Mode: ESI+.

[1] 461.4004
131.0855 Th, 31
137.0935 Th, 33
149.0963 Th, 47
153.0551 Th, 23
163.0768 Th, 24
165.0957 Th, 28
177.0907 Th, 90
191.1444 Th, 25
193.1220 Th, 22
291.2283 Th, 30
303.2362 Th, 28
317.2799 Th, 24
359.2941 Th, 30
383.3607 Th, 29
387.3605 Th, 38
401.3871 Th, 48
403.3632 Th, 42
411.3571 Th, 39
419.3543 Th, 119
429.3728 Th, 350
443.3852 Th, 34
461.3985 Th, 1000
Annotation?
Best ion formula, uncertain: C30H53O3+. This scan alone may not settle the call. RT 306 s.
Annotated peaks: 131.0855 = C10H11+; 149.0963 = C10H13O+; 153.0551 = C8H9O3+; 163.0768 = C10H11O2+; 177.0907 = C11H13O2+; 191.1444 = C13H19O+; 193.1220 = C12H17O2+; 359.2941 = C24H39O2+ (loss of C6H14O); 419.3543 = C27H47O3+ (loss of C3H6); 429.3728 = C29H49O2+ (loss of CH4O); 461.3985 = C30H53O3+ (precursor)

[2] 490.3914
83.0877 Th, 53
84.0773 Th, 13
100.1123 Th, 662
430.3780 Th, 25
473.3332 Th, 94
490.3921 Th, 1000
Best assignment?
Best ion formula, uncertain: C30H52NO4+. This scan alone may not settle the call. RT 306 s.
Ranked candidates: CCCCCCCCC=CCOC(=O)c1ccccc1C(=O)OCCCCCCCCCCC as [M+NH4]+, p=5%; CCC=CCCOC(=O)c1ccccc1C(=O)OCCCCCCCCCCCCCCCC as [M+NH4]+, p=4%; CCOC(=O)C1CCC2C3CCC4CC(O)C(OCC)CC4(C)C3C(NC3CCCCC3)CC12C as [M+H]+, p=4%; CC(CCC(=O)NC1CCCCC1)C1CCC2C3C(O)CC4CC(O)CCC4(C)C3CC(O)C12C as [M+H]+, p=3%; none of these, p=84%
Annotated peaks: 100.1123 = C6H14N+; 490.3921 = C30H52NO4+ (precursor)

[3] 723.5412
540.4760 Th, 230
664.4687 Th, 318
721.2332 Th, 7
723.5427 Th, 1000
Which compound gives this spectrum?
Tentatively the lipid SM 34:2;O2 (C39H77N2O6P, [M+Na]+). RT 312 s.
Annotated peaks: 540.4760 = C34H63NNaO2+ (loss of C5H14NO4P); 664.4687 = C36H68NNaO6P+ (loss of C3H9N); 723.5427 = C39H77N2NaO6P+ (precursor)

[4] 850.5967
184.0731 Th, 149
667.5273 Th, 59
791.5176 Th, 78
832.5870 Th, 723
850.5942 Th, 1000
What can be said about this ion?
Probably PC 40:6;O, C48H84NO9P, as [M+H]+. RT 312 s.
Annotated peaks: 184.0731 = C5H15NO4P+; 667.5273 = C36H76O8P+ (loss of C12H9NO); 832.5870 = C48H83NO8P+ (loss of H2O); 850.5942 = C48H85NO9P+ (precursor)

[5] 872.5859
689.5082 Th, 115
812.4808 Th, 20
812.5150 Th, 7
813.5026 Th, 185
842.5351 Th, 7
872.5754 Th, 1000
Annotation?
Probably PC 40:6;O, C48H84NO9P, as [M+Na]+. RT 315 s.
Annotated peaks: 813.5026 = C45H75NaO9P+ (loss of C3H9N); 872.5754 = C48H84NNaO9P+ (precursor)

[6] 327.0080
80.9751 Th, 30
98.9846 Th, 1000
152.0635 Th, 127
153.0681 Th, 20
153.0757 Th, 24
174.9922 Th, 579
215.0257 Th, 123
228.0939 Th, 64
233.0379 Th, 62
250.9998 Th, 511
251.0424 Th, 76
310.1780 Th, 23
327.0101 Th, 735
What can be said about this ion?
Likely formula C9H18Cl3O4P ([M+H]+, ion C9H19Cl3O4P+). RT 316 s.

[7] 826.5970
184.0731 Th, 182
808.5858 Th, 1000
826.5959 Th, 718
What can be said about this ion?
Likely formula C46H84NO9P ([M+H]+, ion C46H85NO9P+). Likely class: Glycerophospholipids. RT 318 s.
Annotated peaks: 184.0731 = C5H15NO4P+; 808.5858 = C46H83NO8P+ (loss of H2O); 826.5959 = C46H85NO9P+ (precursor)

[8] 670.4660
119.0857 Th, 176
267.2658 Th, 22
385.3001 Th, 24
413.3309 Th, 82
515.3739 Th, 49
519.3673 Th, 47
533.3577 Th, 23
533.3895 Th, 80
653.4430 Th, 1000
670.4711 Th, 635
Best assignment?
Likely formula C40H60O7 ([M+NH4]+, ion C40H64NO7+). RT 325 s.
Ranked candidates for C40H60O7 [M+NH4]+: CCCCCCCCCCCCCCCCCC(=O)OCC(O)C1OC(c2ccc(C)cc2)OC2COC(c3ccc(C)cc3)OC21, p=30%; CCCCCCCCCCCCCCCCCC(=O)OCC(O)C1OC(c2ccc(C)c(C)c2)OC2COC(c3ccccc3)OC21 (in silico), p=3%; CCCCCCCCCCCCCCCC(=O)OCC(O)C1OC(c2ccc(CC)cc2)OC2COC(c3ccc(CC)cc3)OC21 (in silico), p=3%; none of these, p=64%
Annotated peaks: 119.0857 = C9H11+; 515.3739 = C32H51O5+ (loss of C8H13NO2); 519.3673 = C31H51O6+ (loss of C9H13NO); 653.4430 = C40H61O7+ (loss of NH3); 670.4711 = C40H64NO7+ (precursor)

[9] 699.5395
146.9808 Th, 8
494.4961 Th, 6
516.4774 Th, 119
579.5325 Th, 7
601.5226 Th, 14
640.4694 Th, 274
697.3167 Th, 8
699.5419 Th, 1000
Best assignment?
Likely formula C37H77N2O6P ([M+Na]+, ion C37H77N2NaO6P+). RT 327 s.
Annotated peaks: 640.4694 = C34H68NNaO6P+ (loss of C3H9N); 699.5419 = C37H77N2NaO6P+ (precursor)

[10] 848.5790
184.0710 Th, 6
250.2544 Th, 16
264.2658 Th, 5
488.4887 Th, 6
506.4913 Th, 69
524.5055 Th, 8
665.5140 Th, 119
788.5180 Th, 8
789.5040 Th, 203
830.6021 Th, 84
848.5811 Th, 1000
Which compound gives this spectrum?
Probably PC 38:4;O, C46H84NO9P, as [M+Na]+. RT 328 s.
Annotated peaks: 250.2544 = C17H32N+; 506.4913 = C31H65NNaO2+; 789.5040 = C43H75NaO9P+ (loss of C3H9N); 848.5811 = C46H84NNaO9P+ (precursor)

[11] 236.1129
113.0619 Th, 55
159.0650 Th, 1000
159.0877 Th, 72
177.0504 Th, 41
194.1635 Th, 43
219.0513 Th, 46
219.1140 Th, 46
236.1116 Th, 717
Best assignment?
Tentative formulas, best first: C9H18NO6+ (score 0.29, explains 37%). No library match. RT 329 s.

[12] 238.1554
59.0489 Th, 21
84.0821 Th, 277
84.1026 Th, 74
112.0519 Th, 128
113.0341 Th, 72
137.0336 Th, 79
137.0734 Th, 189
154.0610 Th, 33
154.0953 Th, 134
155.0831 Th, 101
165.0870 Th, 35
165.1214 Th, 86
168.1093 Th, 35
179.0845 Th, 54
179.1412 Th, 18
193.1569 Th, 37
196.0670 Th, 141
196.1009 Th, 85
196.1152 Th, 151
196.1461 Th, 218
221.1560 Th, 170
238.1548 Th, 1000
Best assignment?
Best ion formula, uncertain: C12H20N3O2+. Another ion of the same compound would help confirm this. RT 329 s.

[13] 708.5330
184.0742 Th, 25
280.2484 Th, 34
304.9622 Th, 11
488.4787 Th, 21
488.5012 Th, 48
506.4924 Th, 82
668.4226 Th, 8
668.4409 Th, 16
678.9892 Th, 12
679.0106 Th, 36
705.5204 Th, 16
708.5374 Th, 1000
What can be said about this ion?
Best ion formula, uncertain: C41H75NO6P+. RT 331 s.

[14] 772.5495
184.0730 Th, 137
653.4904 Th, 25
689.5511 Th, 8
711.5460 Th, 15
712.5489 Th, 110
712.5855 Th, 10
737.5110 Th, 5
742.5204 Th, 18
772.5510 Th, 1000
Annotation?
Tentatively the lipid PC 34:3;O (C42H78NO9P, [M+H]+). This scan alone may not settle the call. RT 332 s.
Annotated peaks: 184.0730 = C5H15NO4P+; 653.4904 = C38H70O6P+ (loss of C4H9NO3); 689.5511 = C39H78O7P+ (loss of C3HNO2); 772.5510 = C42H79NO9P+ (precursor)

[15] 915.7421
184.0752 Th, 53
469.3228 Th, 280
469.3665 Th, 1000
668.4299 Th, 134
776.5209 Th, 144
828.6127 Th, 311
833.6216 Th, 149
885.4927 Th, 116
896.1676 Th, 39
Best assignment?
Best ion formula, uncertain: C58H100NaO6+. This scan alone may not settle the call. RT 333 s.

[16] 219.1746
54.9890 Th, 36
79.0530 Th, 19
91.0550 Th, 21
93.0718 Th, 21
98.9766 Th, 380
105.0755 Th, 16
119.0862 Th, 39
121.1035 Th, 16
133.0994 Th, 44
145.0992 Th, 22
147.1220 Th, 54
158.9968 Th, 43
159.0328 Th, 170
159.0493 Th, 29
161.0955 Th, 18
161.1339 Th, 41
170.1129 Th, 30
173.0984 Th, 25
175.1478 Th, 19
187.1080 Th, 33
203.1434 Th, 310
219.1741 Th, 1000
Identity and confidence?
Composition C15H23O+; not identified further. This scan alone may not settle the call. RT 336 s.

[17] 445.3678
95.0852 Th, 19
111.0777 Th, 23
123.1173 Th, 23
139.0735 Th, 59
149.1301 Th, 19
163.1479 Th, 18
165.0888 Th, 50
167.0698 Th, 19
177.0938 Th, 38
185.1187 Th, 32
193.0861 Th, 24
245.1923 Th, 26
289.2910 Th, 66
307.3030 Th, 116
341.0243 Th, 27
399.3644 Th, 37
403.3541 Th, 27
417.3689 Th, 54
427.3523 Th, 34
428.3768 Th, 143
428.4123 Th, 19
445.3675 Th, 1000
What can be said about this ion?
Best ion formula, uncertain: C29H49O3+. This scan alone may not settle the call. RT 336 s.

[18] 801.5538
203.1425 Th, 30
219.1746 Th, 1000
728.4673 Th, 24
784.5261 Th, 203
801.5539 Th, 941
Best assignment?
[M+NH4]+ of C48H69N3O6; best candidate, uncertain: Irganox 3114, CC(C)(C)c1cc(Cn2c(=O)n(Cc3cc(C(C)(C)C)c(O)c(C(C)(C)C)c3)c(=O)n(Cc3cc(C(C)(C)C)c(O)c(C(C)(C)C)c3)c2=O)cc(C(C)(C)C)c1O. Likely class: Benzene and substituted derivatives. RT 337 s.
Ranked candidates for C48H69N3O6 [M+NH4]+: Irganox 3114, CC(C)(C)c1cc(Cn2c(=O)n(Cc3cc(C(C)(C)C)c(O)c(C(C)(C)C)c3)c(=O)n(Cc3cc(C(C)(C)C)c(O)c(C(C)(C)C)c3)c2=O)cc(C(C)(C)C)c1O, p=65%; none of these, p=35%
Annotated peaks: 219.1746 = C15H23O+; 784.5261 = C48H70N3O6+ (loss of NH3); 801.5539 = C48H73N4O6+ (precursor)

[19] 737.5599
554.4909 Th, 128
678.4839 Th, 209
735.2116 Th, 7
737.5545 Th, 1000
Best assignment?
Likely formula C40H79N2O6P ([M+Na]+, ion C40H79N2NaO6P+). RT 343 s.
Annotated peaks: 554.4909 = C35H65NNaO2+ (loss of C5H14NO4P); 678.4839 = C37H70NNaO6P+ (loss of C3H9N); 737.5545 = C40H79N2NaO6P+ (precursor)

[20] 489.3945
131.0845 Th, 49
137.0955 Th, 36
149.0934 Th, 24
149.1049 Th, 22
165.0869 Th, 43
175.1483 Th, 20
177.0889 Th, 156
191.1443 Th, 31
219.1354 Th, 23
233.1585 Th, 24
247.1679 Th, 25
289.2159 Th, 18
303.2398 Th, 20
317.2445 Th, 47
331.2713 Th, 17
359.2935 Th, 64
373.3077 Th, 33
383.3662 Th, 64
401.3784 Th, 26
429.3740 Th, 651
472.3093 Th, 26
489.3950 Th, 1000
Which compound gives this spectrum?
Composition C31H53O4+; not identified further. Likely class: Prenol lipids. This scan alone may not settle the call. RT 344 s.
Annotated peaks: 137.0955 = C9H13O+; 191.1443 = C13H19O+; 401.3784 = C28H49O+ (loss of C3H4O3); 429.3740 = C29H49O2+ (loss of C2H4O2); 489.3950 = C31H53O4+ (precursor)

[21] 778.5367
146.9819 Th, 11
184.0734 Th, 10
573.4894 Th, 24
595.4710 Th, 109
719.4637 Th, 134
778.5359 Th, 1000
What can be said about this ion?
Best ion formula, uncertain: C42H78NNaO8P+. Likely class: Glycerophospholipids. RT 348 s.
Annotated peaks: 146.9819 = C2H5NaO4P+; 719.4637 = C39H69NaO8P+ (loss of C3H9N); 778.5359 = C42H78NNaO8P+ (precursor)

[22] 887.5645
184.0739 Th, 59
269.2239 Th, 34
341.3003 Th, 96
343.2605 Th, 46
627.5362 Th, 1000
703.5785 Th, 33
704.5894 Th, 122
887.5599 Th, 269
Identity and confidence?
Tentatively the lipid PI 38:4 (C47H83O13P, [M+H]+). RT 351 s.
Annotated peaks: 627.5362 = C41H71O4+; 704.5894 = C44H81O4P+•; 887.5599 = C47H84O13P+ (precursor)

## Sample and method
Study organism: Homo sapiens
Data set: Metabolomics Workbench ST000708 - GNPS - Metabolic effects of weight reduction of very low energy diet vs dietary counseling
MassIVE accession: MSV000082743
